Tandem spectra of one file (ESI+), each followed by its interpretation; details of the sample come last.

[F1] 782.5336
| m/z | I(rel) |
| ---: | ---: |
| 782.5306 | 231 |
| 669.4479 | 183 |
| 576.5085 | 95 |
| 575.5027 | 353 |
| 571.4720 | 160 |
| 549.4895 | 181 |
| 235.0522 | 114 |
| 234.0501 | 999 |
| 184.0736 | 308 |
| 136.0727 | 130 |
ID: Ion formula probably C41H78NNaO9P+. Class: Glycerophospholipids. (p = 0.60). tR 13.1 min.
Annotated peaks: m/z 782.5306 C41H78NNaO9P+ precursor | m/z 549.4895 C35H65O4+ | m/z 234.0501 C6H14NNaO5P+ | m/z 136.0727 C6H11NNaO+
Candidates for C41H78NO9P [M+Na]+, with the chance of each: CCCCCCC=CCCCCCCCC(=O)OC(COC(=O)CCCCCCCCCCCCCCC)COP(=O)(O)OCCNC(=O)CCC (in silico): 15% | not listed: 85%

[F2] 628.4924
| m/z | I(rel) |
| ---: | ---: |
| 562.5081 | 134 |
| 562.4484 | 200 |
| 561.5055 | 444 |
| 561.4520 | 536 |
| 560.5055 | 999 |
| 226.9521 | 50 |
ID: Ion formula probably C37H67NNaO5+. Another ion of the same compound would help confirm this. (p = 0.67). tR 11.3 min.
Annotated peaks: m/z 562.4484 C34H60NO5+ loss of C3H7Na | m/z 560.5055 C36H66NO3+ loss of CHNaO2

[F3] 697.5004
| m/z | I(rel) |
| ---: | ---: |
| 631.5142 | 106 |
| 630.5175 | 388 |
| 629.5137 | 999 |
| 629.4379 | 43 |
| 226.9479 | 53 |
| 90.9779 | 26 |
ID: Likely inorganic or metal-containing ion. (p = 0.80). tR 12.2 min.

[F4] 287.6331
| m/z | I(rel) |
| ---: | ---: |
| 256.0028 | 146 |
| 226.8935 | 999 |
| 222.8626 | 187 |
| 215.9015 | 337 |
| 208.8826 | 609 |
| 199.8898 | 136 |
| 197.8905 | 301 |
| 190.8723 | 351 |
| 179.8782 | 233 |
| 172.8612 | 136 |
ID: Likely inorganic or metal-containing ion. (p = 0.65). tR 13.2 min.

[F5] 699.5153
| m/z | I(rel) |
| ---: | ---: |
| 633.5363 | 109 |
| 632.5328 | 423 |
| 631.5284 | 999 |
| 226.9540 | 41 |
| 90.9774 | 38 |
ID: Likely inorganic or metal-containing ion. (p = 0.80). tR 12.9 min.

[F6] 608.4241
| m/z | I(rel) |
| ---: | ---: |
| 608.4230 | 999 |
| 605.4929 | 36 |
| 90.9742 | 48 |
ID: Ion formula probably C36H60NNaO3P+. Another ion of the same compound would help confirm this. (p = 0.60). tR 11.1 min.

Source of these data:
Source given for the study: food metagenome
Instrument: maXis
This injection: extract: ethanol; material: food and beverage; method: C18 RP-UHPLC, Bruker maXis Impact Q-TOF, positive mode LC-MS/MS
Title: Global Foodomics dataset 3500
